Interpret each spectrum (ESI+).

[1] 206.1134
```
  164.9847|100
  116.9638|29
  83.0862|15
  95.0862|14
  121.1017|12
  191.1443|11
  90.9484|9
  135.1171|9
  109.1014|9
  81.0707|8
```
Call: Small ions: 135.1171 C10H15+, 109.1014 C8H13+. No formula scored well. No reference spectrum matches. Observed at 8.0 min.

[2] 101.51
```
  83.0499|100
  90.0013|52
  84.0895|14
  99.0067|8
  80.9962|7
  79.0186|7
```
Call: No formula scored well. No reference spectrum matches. Observed at 7.6 min.

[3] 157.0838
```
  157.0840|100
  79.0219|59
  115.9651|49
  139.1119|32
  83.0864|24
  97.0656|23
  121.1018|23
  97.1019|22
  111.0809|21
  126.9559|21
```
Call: No formula scored well. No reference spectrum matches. Observed at 6.5 min.

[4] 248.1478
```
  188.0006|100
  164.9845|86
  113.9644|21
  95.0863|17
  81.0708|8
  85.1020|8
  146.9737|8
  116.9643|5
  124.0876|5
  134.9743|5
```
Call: Small ions: 95.0863 C7H11+, 85.1020 C6H13+, 81.0708 C6H9+. No formula scored well. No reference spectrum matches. Observed at 8.5 min.

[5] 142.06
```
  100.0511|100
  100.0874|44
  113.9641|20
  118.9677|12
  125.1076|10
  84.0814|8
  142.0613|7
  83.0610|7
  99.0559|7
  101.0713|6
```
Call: Small ions: 99.0559 C4H7N2O+, 83.0610 C4H7N2+. No formula scored well. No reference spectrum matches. Observed at 9.0 min.

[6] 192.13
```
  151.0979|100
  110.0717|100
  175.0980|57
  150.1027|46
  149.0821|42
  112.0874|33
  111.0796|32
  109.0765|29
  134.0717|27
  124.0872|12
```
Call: No formula scored well. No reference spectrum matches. Observed at 9.3 min.

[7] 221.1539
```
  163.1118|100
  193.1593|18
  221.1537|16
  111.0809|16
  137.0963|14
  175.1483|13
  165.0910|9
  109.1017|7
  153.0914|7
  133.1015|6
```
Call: Small ions: 133.1015 C10H13+, 109.1017 C8H13+. No formula scored well. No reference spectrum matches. Observed at 6.7 min.

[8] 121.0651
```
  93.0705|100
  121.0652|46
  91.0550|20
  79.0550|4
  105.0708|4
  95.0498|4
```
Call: Small ions: 93.0705 C7H9+, 91.0550 C7H7+. No formula scored well. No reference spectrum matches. Observed at 7.2 min.

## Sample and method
MS platform: Q Exactive
Study design: A mixture of 137 standard compounds at equimolar concentration was serially diluted tenfold from 10 uM to 100 pM to build a calibration curve. Each dilution series was injected three times on different days under identical conditions.
This injection: run type: standard; material: mixture of 137 standard compounds; method: Q Exactive; dose: 1 uM
Title: 137 Standarts QE No Background
